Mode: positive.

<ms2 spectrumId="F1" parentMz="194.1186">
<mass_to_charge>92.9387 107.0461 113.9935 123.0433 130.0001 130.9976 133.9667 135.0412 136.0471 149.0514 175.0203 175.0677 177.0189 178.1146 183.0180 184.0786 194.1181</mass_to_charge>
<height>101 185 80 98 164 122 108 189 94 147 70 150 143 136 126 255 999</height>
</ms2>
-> Ion formula C11H16NO2+; adduct and structure open. This scan alone may not settle the call. Some main peaks are unassigned, so the spectrum may be mixed. RT = 3.3 min

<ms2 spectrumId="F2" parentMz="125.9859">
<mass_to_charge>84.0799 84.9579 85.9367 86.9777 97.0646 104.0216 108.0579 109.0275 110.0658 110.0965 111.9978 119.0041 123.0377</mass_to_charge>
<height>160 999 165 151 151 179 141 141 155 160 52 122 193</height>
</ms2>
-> Reads as inorganic or metal-containing ion. This scan alone may not settle the call. Confidence 0.60. RT = 3.1 min

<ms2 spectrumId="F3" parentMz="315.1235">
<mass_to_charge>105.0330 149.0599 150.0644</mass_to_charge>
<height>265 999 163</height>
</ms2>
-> [M+H]+ of C18H18O5; a weak lead is Diethylene glycol dibenzoate, O=C(OCCOCCOC(=O)c1ccccc1)c1ccccc1 or something close to it. This scan alone may not settle the call. Confidence 0.63. RT = 3.3 min.
Peak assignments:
  m/z 149.0599 C9H9O2+
  m/z 105.0330 C7H5O+
Structure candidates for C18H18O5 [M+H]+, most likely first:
  Diethylene glycol dibenzoate, O=C(OCCOCCOC(=O)c1ccccc1)c1ccccc1, p=0.39
  not listed, p=0.61

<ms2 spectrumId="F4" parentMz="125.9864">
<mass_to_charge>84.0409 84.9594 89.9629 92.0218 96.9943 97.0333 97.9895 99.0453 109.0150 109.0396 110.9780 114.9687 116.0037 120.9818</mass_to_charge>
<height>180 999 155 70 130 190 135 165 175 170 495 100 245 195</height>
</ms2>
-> Not annotated. RT = 3.2 min

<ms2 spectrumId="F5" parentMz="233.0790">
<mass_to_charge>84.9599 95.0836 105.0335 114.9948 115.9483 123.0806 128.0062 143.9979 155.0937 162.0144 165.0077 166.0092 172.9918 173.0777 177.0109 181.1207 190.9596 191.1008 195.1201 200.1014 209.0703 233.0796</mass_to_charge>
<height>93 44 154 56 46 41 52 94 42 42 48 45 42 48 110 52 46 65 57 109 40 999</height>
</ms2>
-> Tentative composition C11H14NaO4+. RT = 3.3 min

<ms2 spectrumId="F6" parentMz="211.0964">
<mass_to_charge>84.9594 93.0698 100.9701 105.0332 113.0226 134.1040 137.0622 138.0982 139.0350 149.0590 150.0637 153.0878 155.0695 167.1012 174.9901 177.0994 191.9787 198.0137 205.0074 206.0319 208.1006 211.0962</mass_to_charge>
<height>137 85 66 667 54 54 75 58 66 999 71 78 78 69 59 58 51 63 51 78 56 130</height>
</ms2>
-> C11H15O4+; most likely C11H14O4 as [M+H]+. No structure assigned. Confidence 0.84. RT = 3.2 min.
Peak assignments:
  m/z 211.0962 C11H15O4+ precursor
  m/z 155.0695 C8H11O3+
  m/z 149.0590 C9H9O2+
  m/z 113.0226 C5H5O3+
  m/z 105.0332 C7H5O+
  m/z 93.0698 C7H9+
Structure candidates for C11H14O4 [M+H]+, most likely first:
  2-(2-Hydroxyethoxy)ethyl benzoate, O=C(OCCOCCO)c1ccccc1, p=0.36
  not listed, p=0.64

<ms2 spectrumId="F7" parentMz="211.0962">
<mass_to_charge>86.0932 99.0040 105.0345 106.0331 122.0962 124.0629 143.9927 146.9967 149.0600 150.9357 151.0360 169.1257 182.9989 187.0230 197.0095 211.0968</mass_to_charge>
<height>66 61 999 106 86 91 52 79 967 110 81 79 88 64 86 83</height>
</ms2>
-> [M+H]+ of C11H14O4, probably 2-(2-Hydroxyethoxy)ethyl benzoate, O=C(OCCOCCO)c1ccccc1. Likely class: Benzene and substituted derivatives. This scan alone may not settle the call. Confidence 0.71. RT = 2.9 min.
Peak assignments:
  m/z 211.0968 C11H15O4+ precursor
  m/z 149.0600 C9H9O2+
  m/z 105.0345 C7H5O+ benzoyl
Structure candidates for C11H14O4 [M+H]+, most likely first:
  2-(2-Hydroxyethoxy)ethyl benzoate, O=C(OCCOCCO)c1ccccc1, p=0.71
  not listed, p=0.29

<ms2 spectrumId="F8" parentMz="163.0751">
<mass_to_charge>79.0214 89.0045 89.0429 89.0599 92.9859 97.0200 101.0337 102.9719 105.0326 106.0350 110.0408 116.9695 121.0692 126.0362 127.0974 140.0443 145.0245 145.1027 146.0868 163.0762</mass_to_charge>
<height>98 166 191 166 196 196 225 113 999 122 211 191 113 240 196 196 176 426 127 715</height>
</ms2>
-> Tentative composition C10H11O2+. This scan alone may not settle the call. Some main peaks are unassigned, so the spectrum may be mixed. RT = 3.0 min

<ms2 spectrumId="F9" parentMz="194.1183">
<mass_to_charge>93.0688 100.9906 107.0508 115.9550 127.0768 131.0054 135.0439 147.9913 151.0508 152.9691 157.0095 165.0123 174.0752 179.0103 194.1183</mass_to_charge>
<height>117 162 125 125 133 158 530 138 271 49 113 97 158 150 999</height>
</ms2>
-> Tentative composition C11H16NO2+. RT = 3.4 min

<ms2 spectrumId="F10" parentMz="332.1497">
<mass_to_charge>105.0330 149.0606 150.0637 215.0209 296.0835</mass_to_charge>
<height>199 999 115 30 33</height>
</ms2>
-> Ion formula C18H22NO5+; adduct and structure open. This scan alone may not settle the call. Confidence 0.94. RT = 3.2 min.
Peak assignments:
  m/z 149.0606 C9H9O2+
  m/z 105.0330 C7H5O+

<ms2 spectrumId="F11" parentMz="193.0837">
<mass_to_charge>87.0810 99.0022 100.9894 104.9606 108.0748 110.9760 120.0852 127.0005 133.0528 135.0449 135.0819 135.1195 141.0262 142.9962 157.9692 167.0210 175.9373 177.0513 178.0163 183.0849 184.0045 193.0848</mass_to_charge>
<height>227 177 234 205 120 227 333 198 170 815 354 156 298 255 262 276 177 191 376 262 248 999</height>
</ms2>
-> Ion formula C9H14NaO3+; adduct and structure open. Another ion of the same compound would help confirm this. Some main peaks are unassigned, so the spectrum may be mixed. RT = 3.0 min

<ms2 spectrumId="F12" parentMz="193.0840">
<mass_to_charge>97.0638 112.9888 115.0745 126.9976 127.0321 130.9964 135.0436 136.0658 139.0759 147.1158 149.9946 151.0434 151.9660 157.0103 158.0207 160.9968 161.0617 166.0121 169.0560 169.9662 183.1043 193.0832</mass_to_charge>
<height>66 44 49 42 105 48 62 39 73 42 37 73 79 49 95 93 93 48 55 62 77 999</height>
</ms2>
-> Tentative composition C9H14NaO3+. Another ion of the same compound would help confirm this. RT = 2.9 min

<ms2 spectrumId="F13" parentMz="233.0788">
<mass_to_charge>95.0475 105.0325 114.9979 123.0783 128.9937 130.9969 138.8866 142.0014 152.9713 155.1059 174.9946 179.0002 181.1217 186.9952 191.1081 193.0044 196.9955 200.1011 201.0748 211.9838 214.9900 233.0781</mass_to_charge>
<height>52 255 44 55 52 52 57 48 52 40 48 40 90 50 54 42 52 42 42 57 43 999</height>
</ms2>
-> C11H14NaO4+; most likely C11H14O4 as [M+Na]+. No structure assigned. RT = 3.3 min

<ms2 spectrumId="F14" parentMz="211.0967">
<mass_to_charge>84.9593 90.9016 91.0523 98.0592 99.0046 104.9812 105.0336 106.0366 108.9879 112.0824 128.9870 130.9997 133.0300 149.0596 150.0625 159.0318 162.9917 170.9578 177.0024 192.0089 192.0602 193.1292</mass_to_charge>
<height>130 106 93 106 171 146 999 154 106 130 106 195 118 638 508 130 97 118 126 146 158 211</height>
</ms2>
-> C11H15O4+; most likely C11H14O4 as [M+H]+. No structure assigned. Some main peaks are unassigned, so the spectrum may be mixed. RT = 3.0 min

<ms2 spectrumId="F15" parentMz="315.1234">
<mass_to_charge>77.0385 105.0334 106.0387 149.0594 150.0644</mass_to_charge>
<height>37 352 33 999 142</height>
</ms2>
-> [M+H]+ of C18H18O5, probably Diethylene glycol dibenzoate, O=C(OCCOCCOC(=O)c1ccccc1)c1ccccc1. Confidence 0.82. RT = 3.2 min.
Peak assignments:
  m/z 149.0594 C9H9O2+
  m/z 105.0334 C7H5O+ benzoyl
Structure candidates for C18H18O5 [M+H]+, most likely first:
  Diethylene glycol dibenzoate, O=C(OCCOCCOC(=O)c1ccccc1)c1ccccc1, p=0.82
  not listed, p=0.18

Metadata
Instrument: maXis
Study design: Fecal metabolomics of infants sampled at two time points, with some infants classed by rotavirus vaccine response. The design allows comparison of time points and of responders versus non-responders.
Run details: run type: blank
Dataset: CMI - UVA Fecal Metabolomics 10.11.2018
